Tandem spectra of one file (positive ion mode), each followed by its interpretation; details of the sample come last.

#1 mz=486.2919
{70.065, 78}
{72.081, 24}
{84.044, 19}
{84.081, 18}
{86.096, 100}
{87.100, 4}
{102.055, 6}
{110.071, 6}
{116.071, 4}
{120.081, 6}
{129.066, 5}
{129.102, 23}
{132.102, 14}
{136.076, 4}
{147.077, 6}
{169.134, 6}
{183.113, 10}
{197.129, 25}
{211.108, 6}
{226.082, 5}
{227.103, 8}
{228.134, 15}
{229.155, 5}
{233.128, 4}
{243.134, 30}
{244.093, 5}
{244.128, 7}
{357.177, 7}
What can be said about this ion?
Best ion formula, uncertain: C22H40N5O7+. Confidence 0.69. It comes off at 2.3 min.
Peak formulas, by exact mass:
- 70.065 C4H8N+
- 72.081 C4H10N+
- 84.044 C4H6NO+
- 84.081 C5H10N+
- 86.096 C5H12N+
- 102.055 C4H8NO2+
- 110.071 C5H8N3+
- 120.081 C8H10N+
- 129.066 C5H9N2O2+
- 129.102 C6H13N2O+
- 132.102 C6H14NO2+
- 147.077 C5H11N2O3+
- 169.134 C9H17N2O+
- 183.113 C9H15N2O2+
- 197.129 C10H17N2O2+
- 211.108 C10H15N2O3+
- 226.082 C9H12N3O4+
- 227.103 C10H15N2O4+
- 228.134 C10H18N3O3+
- 229.155 C11H21N2O3+
- 233.128 C13H17N2O2+
- 243.134 C11H19N2O4+
- 244.093 C9H14N3O5+
- 357.177 C15H25N4O6+ (loss of C7H15NO)

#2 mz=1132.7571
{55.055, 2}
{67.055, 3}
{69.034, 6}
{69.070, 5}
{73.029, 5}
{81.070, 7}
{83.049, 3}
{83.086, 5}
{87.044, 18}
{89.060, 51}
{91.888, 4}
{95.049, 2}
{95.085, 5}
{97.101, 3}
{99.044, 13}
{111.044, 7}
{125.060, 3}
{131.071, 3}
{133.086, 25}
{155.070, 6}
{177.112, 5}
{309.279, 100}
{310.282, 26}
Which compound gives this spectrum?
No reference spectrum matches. Formula: undetermined. Fragments with one fitting formula: 155.070 C8H11O3+, 133.086 C6H13O3+, 111.044 C6H7O2+, 99.044 C5H7O2+, 95.085 C7H11+, 89.060 C4H9O2+, 87.044 C4H7O2+, 81.070 C6H9+, 69.034 C4H5O+. It comes off at 6.7 min.

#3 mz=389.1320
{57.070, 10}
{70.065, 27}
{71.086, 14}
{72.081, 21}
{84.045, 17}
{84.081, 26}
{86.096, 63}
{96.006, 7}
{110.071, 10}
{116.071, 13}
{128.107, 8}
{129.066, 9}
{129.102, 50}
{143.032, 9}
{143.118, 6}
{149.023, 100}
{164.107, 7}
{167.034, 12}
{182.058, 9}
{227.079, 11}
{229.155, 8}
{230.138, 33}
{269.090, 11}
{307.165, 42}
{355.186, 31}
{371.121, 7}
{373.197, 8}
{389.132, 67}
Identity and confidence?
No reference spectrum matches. Tentative formulas, best first: C12H26N2O10P+, score 0.35; C17H22N2NaO7+, score 0.33; C15H17N8O5+, score 0.19. Mass differences fit C6H10O5 to 227.079. Fragments with one fitting formula: 164.107 C10H14NO+, 143.118 C7H15N2O+, 129.102 C6H13N2O+, 129.066 C5H9N2O2+, 128.107 C7H14NO+, 116.071 C5H10NO2+, 110.071 C5H8N3+, 86.096 C5H12N+, 84.081 C5H10N+, 84.045 C4H6NO+, 72.081 C4H10N+, 71.086 C5H11+, 70.065 C4H8N+, 57.070 C4H9+. It comes off at 0.9 min.

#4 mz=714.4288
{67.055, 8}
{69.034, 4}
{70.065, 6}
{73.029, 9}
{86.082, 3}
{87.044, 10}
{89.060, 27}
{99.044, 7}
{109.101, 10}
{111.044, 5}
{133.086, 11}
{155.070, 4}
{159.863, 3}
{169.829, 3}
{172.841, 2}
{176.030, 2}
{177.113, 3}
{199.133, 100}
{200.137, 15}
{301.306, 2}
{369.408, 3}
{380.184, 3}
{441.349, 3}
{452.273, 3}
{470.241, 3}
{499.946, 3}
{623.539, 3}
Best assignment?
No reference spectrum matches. Formula: undetermined. Fragments with one fitting formula: 133.086 C6H13O3+, 111.044 C6H7O2+, 109.101 C8H13+, 99.044 C5H7O2+, 89.060 C4H9O2+, 87.044 C4H7O2+, 73.029 C3H5O2+, 70.065 C4H8N+, 67.055 C5H7+. It comes off at 3.8 min.

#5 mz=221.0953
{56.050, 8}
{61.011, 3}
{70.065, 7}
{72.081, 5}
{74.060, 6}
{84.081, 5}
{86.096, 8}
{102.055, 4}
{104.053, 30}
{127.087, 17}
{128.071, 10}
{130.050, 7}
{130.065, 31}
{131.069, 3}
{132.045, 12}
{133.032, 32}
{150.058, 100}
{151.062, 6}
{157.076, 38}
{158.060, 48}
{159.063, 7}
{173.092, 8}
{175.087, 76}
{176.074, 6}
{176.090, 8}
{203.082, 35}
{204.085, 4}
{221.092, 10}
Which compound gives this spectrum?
Likely formula C8H16N2O3S ([M+H]+, ion C8H17N2O3S+). It comes off at 0.4 min.

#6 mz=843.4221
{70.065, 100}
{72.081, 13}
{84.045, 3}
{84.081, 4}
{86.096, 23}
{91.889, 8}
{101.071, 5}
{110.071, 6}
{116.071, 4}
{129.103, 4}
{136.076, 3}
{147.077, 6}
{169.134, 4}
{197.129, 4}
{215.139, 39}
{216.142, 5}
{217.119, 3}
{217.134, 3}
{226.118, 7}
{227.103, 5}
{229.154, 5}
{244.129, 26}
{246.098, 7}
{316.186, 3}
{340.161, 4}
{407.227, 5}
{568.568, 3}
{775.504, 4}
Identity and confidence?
Likely formula C38H60N8O12 ([M+Na]+, ion C38H60N8NaO12+). This ion alone may not settle the call. Confidence 0.89. It comes off at 3.1 min.
Peak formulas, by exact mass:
- 70.065 C4H8N+
- 72.081 C4H10N+
- 84.081 C5H10N+
- 86.096 C5H12N+
- 101.071 C4H9N2O+
- 110.071 C5H8N3+
- 147.077 C5H11N2O3+
- 215.139 C10H19N2O3+
- 226.118 C10H16N3O3+
- 229.154 C11H21N2O3+
- 246.098 C10H16NO6+

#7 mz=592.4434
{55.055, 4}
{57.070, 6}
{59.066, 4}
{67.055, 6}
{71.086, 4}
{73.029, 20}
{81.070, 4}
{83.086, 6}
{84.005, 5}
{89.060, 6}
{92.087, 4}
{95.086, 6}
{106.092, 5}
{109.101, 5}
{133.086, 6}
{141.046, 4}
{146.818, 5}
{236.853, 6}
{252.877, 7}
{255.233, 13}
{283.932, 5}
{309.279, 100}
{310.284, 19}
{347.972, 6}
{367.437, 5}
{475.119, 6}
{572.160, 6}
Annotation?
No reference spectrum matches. Tentative formulas, best first: C31H62NO9+, score 0.08. Fragments with one fitting formula: 133.086 C6H13O3+, 109.101 C8H13+, 95.086 C7H11+, 89.060 C4H9O2+, 83.086 C6H11+, 73.029 C3H5O2+, 67.055 C5H7+, 57.070 C4H9+. It comes off at 7.3 min.

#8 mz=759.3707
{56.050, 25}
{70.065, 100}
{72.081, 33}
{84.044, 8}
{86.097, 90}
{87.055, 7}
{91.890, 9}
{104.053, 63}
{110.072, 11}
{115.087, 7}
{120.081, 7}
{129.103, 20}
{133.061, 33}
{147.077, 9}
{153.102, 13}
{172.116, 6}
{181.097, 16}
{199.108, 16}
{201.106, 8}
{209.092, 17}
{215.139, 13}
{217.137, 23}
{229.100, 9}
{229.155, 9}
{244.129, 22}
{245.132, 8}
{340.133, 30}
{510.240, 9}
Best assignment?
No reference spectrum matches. Formula: undetermined. Fragments with one fitting formula: 153.102 C8H13N2O+, 147.077 C5H11N2O3+, 129.103 C6H13N2O+, 120.081 C8H10N+, 115.087 C5H11N2O+, 110.072 C5H8N3+, 87.055 C3H7N2O+, 86.097 C5H12N+, 84.044 C4H6NO+, 72.081 C4H10N+, 70.065 C4H8N+, 56.050 C3H6N+. It comes off at 2.6 min.

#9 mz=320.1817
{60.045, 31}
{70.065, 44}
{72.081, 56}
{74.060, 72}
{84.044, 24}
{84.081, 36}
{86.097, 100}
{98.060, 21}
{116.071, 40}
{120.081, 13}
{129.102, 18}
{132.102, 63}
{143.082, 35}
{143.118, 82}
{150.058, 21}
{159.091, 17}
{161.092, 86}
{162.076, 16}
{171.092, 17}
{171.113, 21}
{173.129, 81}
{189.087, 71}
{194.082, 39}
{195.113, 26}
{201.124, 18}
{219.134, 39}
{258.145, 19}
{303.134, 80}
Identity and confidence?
Best ion formula, uncertain: C13H26N3O6+. Confidence 0.67. It comes off at 0.9 min.
Peak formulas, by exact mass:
- 60.045 C2H6NO+
- 70.065 C4H8N+
- 72.081 C4H10N+
- 74.060 C3H8NO+
- 84.044 C4H6NO+
- 84.081 C5H10N+
- 86.097 C5H12N+
- 98.060 C5H8NO+
- 116.071 C5H10NO2+
- 120.081 C8H10N+
- 129.102 C6H13N2O+ (loss of C7H13NO5)
- 132.102 C6H14NO2+ (loss of C7H12N2O4)
- 143.082 C6H11N2O2+ (loss of C7H15NO4)
- 143.118 C7H15N2O+ (loss of C6H11NO5)
- 159.091 C10H11N2+ (loss of C3H15NO6)
- 161.092 C6H13N2O3+ (loss of C7H13NO3)
- 162.076 C6H12NO4+ (loss of C7H14N2O2)
- 171.092 C11H11N2+ (loss of C2H15NO6)
- 171.113 C8H15N2O2+ (loss of C5H11NO4)
- 173.129 C8H17N2O2+ (loss of C5H9NO4)
- 189.087 C7H13N2O4+ (loss of C6H13NO2)
- 194.082 C10H12NO3+ (loss of C3H14N2O3)
- 195.113 C10H15N2O2+ (loss of C3H11NO4)
- 201.124 C9H17N2O3+ (loss of C4H9NO3)
- 219.134 C9H19N2O4+ (loss of C4H7NO2)
- 258.145 C11H20N3O4+ (loss of C2H6O2)
Ranked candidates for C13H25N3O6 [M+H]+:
- Thr-Ser-Leu, CC(C)CC(NC(=O)C(CO)NC(=O)C(N)C(C)O)C(=O)O (0.10)
- Ser-Thr-Ile, CCC(C)C(NC(=O)C(NC(=O)C(N)CO)C(C)O)C(=O)O (0.06)
- Ser-Thr-Leu, CC(C)CC(NC(=O)C(NC(=O)C(N)CO)C(C)O)C(=O)O (0.05)
- CCC(C)C(NC(=O)C(CO)NC(=O)C(N)CCO)C(=O)O (in silico) (0.04)
- something else (0.75)

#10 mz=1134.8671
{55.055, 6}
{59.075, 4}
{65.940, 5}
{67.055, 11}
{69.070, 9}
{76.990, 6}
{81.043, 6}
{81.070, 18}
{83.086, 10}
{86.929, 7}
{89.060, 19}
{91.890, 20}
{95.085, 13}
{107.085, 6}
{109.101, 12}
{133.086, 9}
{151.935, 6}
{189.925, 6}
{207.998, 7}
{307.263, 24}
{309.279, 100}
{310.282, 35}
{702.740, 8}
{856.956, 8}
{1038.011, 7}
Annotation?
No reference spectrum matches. Formula: undetermined. Fragments with one fitting formula: 133.086 C6H13O3+, 109.101 C8H13+, 107.085 C8H11+, 95.085 C7H11+, 89.060 C4H9O2+, 83.086 C6H11+, 81.070 C6H9+, 69.070 C5H9+, 67.055 C5H7+, 55.055 C4H7+. It comes off at 8.0 min.

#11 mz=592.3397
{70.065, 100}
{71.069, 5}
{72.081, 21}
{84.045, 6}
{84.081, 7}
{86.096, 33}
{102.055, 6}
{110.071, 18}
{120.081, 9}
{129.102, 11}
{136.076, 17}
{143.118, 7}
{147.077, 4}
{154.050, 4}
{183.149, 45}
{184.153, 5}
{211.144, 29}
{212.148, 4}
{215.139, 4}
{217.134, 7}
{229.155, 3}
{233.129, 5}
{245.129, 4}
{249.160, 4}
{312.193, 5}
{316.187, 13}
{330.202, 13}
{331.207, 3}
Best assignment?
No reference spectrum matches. Formula: undetermined. Fragments with one fitting formula: 143.118 C7H15N2O+, 136.076 C8H10NO+, 129.102 C6H13N2O+, 120.081 C8H10N+, 110.071 C5H8N3+, 102.055 C4H8NO2+, 86.096 C5H12N+, 84.081 C5H10N+, 84.045 C4H6NO+, 72.081 C4H10N+, 70.065 C4H8N+. It comes off at 2.6 min.

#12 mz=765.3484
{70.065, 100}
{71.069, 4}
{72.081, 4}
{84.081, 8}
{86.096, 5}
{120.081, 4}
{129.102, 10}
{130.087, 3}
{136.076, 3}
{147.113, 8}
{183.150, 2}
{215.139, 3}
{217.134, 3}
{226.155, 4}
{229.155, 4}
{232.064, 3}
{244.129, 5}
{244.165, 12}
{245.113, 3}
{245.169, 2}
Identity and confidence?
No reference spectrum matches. Formula: undetermined. Fragments with one fitting formula: 147.113 C6H15N2O2+, 129.102 C6H13N2O+, 84.081 C5H10N+, 70.065 C4H8N+. It comes off at 3.0 min.

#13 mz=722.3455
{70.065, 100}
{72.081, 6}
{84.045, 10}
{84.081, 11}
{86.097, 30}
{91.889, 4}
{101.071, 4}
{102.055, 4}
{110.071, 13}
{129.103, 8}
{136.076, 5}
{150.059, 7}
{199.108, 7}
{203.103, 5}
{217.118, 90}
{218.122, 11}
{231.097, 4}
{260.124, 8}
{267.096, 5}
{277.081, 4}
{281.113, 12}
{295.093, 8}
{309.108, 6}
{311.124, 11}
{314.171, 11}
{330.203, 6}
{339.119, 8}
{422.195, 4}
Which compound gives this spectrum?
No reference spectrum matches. Tentative formulas, best first: C40H45FN7O5+, score 0.84. Top candidate: [M+H]+ of C40H44FN7O5. Under C40H45FN7O5+: fragments: 339.119 C24H16FO+, 330.203 C15H28N3O5+, 314.171 C14H24N3O5+, 311.124 C23H16F+, 309.108 C23H14F+, 295.093 C22H12F+, 281.113 C13H17N2O5+, 260.124 C10H18N3O5+, 231.097 C9H15N2O5+, 217.118 C9H17N2O4+, 203.103 C8H15N2O4+, 129.103 C6H13N2O+, 110.071 C5H8N3+, 102.055 C4H8NO2+, 86.097 C5H12N+, 84.081 C5H10N+, 84.045 C4H6NO+, 72.081 C4H10N+, 70.065 C4H8N+. It comes off at 2.3 min.

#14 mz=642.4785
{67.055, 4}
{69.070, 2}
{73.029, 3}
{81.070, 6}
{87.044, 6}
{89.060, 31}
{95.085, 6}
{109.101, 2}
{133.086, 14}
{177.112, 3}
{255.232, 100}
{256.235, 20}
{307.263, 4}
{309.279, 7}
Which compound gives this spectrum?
[M+NH4]+ of C32H64O11; a weak lead is CCCCCCCCCCCCCC(=O)OCCOCCOCCOCCOCCOCCOCCOCCOCCO or something close to it. Confidence 0.69. It comes off at 6.3 min.
Peak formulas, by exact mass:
- 67.055 C5H7+
- 81.070 C6H9+
- 87.044 C4H7O2+
- 89.060 C4H9O2+
- 95.085 C7H11+
- 133.086 C6H13O3+
- 255.232 C16H31O2+
- 309.279 C20H37O2+
Ranked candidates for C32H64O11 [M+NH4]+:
- CCCCCCCCCCCCCC(=O)OCCOCCOCCOCCOCCOCCOCCOCCOCCO (0.69)
- something else (0.31)

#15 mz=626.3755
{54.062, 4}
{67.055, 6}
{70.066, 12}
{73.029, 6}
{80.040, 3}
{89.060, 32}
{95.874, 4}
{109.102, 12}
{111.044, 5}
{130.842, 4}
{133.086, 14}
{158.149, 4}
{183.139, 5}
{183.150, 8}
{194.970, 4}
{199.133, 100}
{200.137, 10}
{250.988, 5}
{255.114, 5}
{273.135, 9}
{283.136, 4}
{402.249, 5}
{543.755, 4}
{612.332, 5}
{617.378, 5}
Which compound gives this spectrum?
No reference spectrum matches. Formula: undetermined. Fragments with one fitting formula: 133.086 C6H13O3+, 109.102 C8H13+, 89.060 C4H9O2+, 73.029 C3H5O2+, 70.066 C4H8N+, 67.055 C5H7+. It comes off at 3.7 min.

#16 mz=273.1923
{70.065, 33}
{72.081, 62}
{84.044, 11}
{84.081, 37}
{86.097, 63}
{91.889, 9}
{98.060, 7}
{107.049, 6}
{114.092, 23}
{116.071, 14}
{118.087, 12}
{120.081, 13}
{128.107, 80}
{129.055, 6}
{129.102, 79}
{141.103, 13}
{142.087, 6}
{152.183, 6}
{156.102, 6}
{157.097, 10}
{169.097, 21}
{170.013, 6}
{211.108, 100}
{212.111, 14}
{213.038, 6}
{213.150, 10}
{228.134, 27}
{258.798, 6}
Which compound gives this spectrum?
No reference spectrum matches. Tentative formulas, best first: C12H25N4O3+, score 0.35. Mass differences fit C2H7N to 228.134. Fragments with one fitting formula: 169.097 C8H13N2O2+, 157.097 C7H13N2O2+, 156.102 C8H14NO2+, 142.087 C7H12NO2+, 141.103 C7H13N2O+, 129.102 C6H13N2O+, 128.107 C7H14NO+, 120.081 C8H10N+, 118.087 C5H12NO2+, 116.071 C5H10NO2+, 114.092 C6H12NO+, 107.049 C7H7O+, 98.060 C5H8NO+, 86.097 C5H12N+, 84.081 C5H10N+, 84.044 C4H6NO+, 72.081 C4H10N+, 70.065 C4H8N+. It comes off at 0.7 min.

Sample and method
Organism or sample type: Lactobacillus plantarum
MS platform: Q Exactive
Preparation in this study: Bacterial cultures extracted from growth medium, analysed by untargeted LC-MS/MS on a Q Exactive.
Strain: G000203855 | Lactiplantibacillus plantarum ATCC BAA 793
Dataset: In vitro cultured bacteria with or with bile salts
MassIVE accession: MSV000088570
